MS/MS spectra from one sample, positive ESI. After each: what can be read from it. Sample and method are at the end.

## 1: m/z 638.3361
621.3079 → 100 (C33H51O7P2+ loss of NH3)
638.3314 → 23 (precursor)
509.1837 → 20 (C25H35O7P2+)
565.2437 → 16
453.1222 → 5 (C21H27O7P2+)
What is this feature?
Ion formula probably C33H54NO7P2+. Retention time: 5.1 min.
Candidates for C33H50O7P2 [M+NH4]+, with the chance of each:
- CC(C)(C)c1ccc(OP2OCC3(CO2)COP(=O)(Oc2ccc(C(C)(C)C)cc2C(C)(C)C)OC3)c(C(C)(C)C)c1 (0.39)
- something else (0.61)

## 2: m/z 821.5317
821.5393 → 100 (precursor)
339.2900 → 45 (C21H39O3+)
385.2750 → 32 (C25H37O3+)
804.5014 → 14
739.5341 → 7
219.1854 → 4
804.5434 → 4
585.3278 → 3
803.5168 → 2
Best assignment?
Ion formula probably C46H78O10P+. Retention time: 5.1 min.

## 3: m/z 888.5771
888.5762 → 100 (precursor)
389.3050 → 59 (C25H41O3+)
385.2731 → 48
871.5480 → 17 (C50H80O10P+ loss of NH3)
853.5439 → 8 (C50H78O9P+ loss of H2O + NH3)
387.2856 → 6
871.5060 → 5
699.5479 → 3 (C44H76O4P+)
Which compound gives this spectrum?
Ion formula probably C50H83NO10P+. Retention time: 5.1 min.

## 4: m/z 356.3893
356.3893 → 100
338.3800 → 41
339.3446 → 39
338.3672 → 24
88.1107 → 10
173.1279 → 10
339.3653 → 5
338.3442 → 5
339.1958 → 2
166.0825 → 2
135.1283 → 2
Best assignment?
Ion formula probably C23H50NO+. Retention time: 5.1 min.

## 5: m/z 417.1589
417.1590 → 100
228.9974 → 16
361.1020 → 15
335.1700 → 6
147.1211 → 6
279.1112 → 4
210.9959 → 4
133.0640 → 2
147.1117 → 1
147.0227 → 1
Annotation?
Ion formula C19H31O6P2+; adduct and structure open. A better scan would help confirm this. Retention time: 5.2 min.

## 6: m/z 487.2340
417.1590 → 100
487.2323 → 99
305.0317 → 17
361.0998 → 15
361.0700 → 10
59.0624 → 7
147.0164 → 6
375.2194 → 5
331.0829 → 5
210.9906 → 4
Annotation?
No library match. Tentative formulas, best first: C24H39O8S+, score 0.09. Retention time: 5.2 min.

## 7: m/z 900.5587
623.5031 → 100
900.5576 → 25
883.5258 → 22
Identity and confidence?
C47H83NO13P+; most likely C47H79O13P as [M+NH4]+. No structure assigned. Retention time: 5.2 min.

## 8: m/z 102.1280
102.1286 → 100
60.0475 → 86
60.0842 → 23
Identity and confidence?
Ion formula probably C6H16N+. Retention time: 5.2 min.

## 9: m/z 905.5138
905.5150 → 100 (precursor)
823.5090 → 10
645.4627 → 4
823.5361 → 4 (C47H76NaO10+ loss of H3O3P)
645.5024 → 3
283.0253 → 3
888.5834 → 3
283.0096 → 3 (C11H7O9+)
623.4995 → 3
902.6338 → 2
451.2262 → 2
450.2416 → 2
211.1341 → 1 (C12H19O3+)
283.0457 → 1 (C12H11O8+)
845.5058 → 1
823.4703 → 1 (C42H73NaO12P+ loss of C5H6O)
600.5001 → 1
Annotation?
Probably PI 38:6, C47H79O13P, as [M+Na]+. Retention time: 5.2 min.

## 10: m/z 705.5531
705.5497 → 100 (precursor)
184.0723 → 20 (C5H15NO4P+)
219.1744 → 8 (C15H23O+)
632.3309 → 8
688.4083 → 3
163.1112 → 3 (C11H15O+)
688.3774 → 2
703.2866 → 1
687.5612 → 1
179.1092 → 1
What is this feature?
A weak lead: SM 33:1;O3, C38H77N2O7P, [M+H]+. Retention time: 5.2 min.

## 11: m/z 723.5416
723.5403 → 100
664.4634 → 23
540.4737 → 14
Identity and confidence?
Ion formula C39H77N2NaO6P+; adduct and structure open. A better scan would help confirm this. Retention time: 5.3 min.

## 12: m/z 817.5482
817.5457 → 100 (precursor)
219.1735 → 69 (C15H23O+)
564.3402 → 66 (C33H46N3O5+)
782.5031 → 29
688.3946 → 25 (C40H54N3O7+)
632.3299 → 22 (C36H46N3O7+)
346.1757 → 17 (C18H24N3O4+)
744.4545 → 16 (C44H62N3O7+ loss of C4H11N)
217.1593 → 12 (C15H21O+)
260.1630 → 6
Annotation?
C48H73N4O7+; most likely C48H69N3O7 as [M+NH4]+. No structure assigned. Likely class: Benzene and substituted derivatives. Retention time: 5.3 min.
Candidates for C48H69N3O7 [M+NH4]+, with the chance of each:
- CC(C)(C)c1cc(Cn2c(=O)n(Cc3cc(C(C)(C)C)c(O)c(C(C)(C)C)c3)c(=O)n(C(O)c3cc(C(C)(C)C)c(O)c(C(C)(C)C)c3)c2=O)cc(C(C)(C)C)c1O (in silico) (0.12)
- CC(C)(C)c1cc(Cn2c(=O)n(Cc3cc(C(C)(C)C)c(O)c(C(C)(C)C)c3)c(=O)n(Cc3cc(C(C)(C)C)c(O)c(C(C)(C)CO)c3)c2=O)cc(C(C)(C)C)c1O (in silico) (0.04)
- something else (0.84)

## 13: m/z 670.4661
653.4421 → 100 (C40H61O7+ loss of NH3)
670.4681 → 48 (precursor)
119.0856 → 18 (C9H11+)
Identity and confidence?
C40H64NO7+; most likely C40H60O7 as [M+NH4]+. No structure assigned. Retention time: 5.3 min.
Candidates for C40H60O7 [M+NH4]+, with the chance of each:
- CCCCCCCCCCCCCCCCCC(=O)OCC(O)C1OC(c2ccc(C)cc2)OC2COC(c3ccc(C)cc3)OC21 (0.30)
- CCCCCCCCCCCCCCCCCC(=O)OCC(O)C1OC(c2ccc(C)c(C)c2)OC2COC(c3ccccc3)OC21 (in silico) (0.03)
- CCCCCCCCCCCCCCCC(=O)OCC(O)C1OC(c2ccc(CC)cc2)OC2COC(c3ccc(CC)cc3)OC21 (in silico) (0.03)
- something else (0.64)

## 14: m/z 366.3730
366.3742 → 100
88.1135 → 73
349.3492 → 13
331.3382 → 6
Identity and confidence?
Ion formula C24H48NO+; adduct and structure open. A better scan would help confirm this. Retention time: 5.4 min.

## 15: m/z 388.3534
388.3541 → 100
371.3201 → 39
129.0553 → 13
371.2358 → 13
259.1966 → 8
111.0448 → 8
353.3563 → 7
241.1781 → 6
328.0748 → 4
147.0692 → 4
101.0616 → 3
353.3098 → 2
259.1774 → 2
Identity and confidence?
Ion formula probably C24H47NNaO+. This ion alone may not settle the call. Retention time: 5.4 min.

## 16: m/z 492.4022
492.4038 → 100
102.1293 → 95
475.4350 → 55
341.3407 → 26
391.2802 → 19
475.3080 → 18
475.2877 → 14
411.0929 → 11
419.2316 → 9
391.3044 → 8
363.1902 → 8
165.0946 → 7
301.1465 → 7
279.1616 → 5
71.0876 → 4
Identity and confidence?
Ion formula probably C30H54NO4+. A better scan would help confirm this. Retention time: 5.4 min.

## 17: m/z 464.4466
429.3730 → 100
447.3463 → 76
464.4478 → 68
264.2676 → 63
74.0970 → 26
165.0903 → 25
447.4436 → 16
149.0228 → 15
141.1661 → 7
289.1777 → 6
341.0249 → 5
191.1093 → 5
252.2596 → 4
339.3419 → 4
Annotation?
Ion formula probably C30H58NO2+. This ion alone may not settle the call. Retention time: 5.5 min.

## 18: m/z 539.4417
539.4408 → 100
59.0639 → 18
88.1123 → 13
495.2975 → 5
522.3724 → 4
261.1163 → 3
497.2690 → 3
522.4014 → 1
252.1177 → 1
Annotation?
Ion formula C31H59N2O5+; adduct and structure open. This ion alone may not settle the call. Retention time: 5.5 min.

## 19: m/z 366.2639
88.1132 → 100 (C5H14N+)
366.2645 → 29 (precursor)
What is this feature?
Ion formula probably C21H36NO4+. Retention time: 5.5 min.

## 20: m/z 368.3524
368.3555 → 100 (precursor)
282.3161 → 32 (C19H40N+ loss of C4H6O2)
326.3398 → 21 (C21H44NO+ loss of C2H2O)
88.1145 → 19
308.3348 → 7
199.9641 → 5
89.1147 → 4
183.0812 → 2
323.3150 → 2
312.3274 → 1 (C20H42NO+ loss of C3H4O)
What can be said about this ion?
Ion formula C23H46NO2+; adduct and structure open. A better scan would help confirm this. Retention time: 5.5 min.

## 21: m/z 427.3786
427.3798 → 100 (precursor)
185.1170 → 70 (C10H17O3+)
139.1146 → 18
383.1954 → 15
203.1238 → 8
121.1013 → 8 (C9H13+)
410.4120 → 8
57.0773 → 6
59.0615 → 5
97.0975 → 5
149.0983 → 5
105.0280 → 4
Identity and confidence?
C26H51O4+; most likely C26H50O4 as [M+H]+. No structure assigned. A better scan would help confirm this. Retention time: 5.5 min.

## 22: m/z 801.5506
219.1744 → 100 (C15H23O+)
801.5499 → 60 (precursor)
784.5237 → 41 (C48H70N3O6+ loss of NH3)
728.4616 → 10 (C44H62N3O6+ loss of C4H11N)
203.1434 → 8 (C14H19O+)
Which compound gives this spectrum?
[M+NH4]+ of C48H69N3O6; best candidate, uncertain: Irganox 3114, CC(C)(C)c1cc(Cn2c(=O)n(Cc3cc(C(C)(C)C)c(O)c(C(C)(C)C)c3)c(=O)n(Cc3cc(C(C)(C)C)c(O)c(C(C)(C)C)c3)c2=O)cc(C(C)(C)C)c1O. Retention time: 5.6 min.
Candidates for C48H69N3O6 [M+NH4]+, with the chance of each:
- Irganox 3114, CC(C)(C)c1cc(Cn2c(=O)n(Cc3cc(C(C)(C)C)c(O)c(C(C)(C)C)c3)c(=O)n(Cc3cc(C(C)(C)C)c(O)c(C(C)(C)C)c3)c2=O)cc(C(C)(C)C)c1O (0.66)
- something else (0.34)

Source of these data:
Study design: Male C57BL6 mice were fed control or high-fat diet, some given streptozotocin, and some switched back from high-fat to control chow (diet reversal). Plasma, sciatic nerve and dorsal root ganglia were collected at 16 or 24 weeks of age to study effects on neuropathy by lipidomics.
This injection: run type: pooled QC
Title: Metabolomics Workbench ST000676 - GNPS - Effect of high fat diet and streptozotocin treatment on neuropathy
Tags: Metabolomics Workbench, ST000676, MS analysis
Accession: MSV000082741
